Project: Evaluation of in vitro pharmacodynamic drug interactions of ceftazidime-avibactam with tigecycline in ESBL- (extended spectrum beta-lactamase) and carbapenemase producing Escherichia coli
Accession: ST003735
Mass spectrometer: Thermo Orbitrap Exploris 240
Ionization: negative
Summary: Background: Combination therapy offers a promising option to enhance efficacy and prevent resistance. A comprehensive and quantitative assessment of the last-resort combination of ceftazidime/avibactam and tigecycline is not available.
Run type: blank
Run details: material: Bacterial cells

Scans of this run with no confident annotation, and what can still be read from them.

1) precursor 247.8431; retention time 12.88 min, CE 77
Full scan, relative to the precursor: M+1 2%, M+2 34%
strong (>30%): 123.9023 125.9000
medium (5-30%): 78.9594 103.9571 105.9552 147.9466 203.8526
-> Reads as inorganic or metal-containing ion.

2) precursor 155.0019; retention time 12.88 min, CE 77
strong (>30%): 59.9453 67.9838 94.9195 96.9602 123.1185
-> The ion is C3H7O5S-.

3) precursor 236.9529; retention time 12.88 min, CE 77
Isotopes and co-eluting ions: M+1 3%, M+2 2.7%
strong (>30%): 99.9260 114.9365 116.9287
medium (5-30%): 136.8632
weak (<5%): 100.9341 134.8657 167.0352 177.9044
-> Reads as inorganic or metal-containing ion. A better scan would help confirm this.

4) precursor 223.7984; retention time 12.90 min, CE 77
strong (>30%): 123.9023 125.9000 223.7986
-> Reads as inorganic or metal-containing ion. A better scan would help confirm this.

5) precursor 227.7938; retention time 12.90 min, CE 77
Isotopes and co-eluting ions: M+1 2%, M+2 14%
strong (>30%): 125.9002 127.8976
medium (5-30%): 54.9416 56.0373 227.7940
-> Reads as inorganic or metal-containing ion.

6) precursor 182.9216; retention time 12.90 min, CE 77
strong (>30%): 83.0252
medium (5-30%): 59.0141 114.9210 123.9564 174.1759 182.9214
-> No annotation.

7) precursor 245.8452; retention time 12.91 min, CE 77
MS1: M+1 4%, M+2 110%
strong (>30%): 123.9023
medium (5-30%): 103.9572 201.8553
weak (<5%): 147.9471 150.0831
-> Reads as inorganic or metal-containing ion.

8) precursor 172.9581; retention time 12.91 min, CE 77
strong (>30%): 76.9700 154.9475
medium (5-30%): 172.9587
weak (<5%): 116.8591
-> The ion is C2H5O5S2-. A better scan would help confirm this. The spectrum may be mixed.
Annotated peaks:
m/z 76.9700 CHO2S-
m/z 154.9475 C2H3O4S2-
m/z 172.9587 C2H5O5S2- precursor
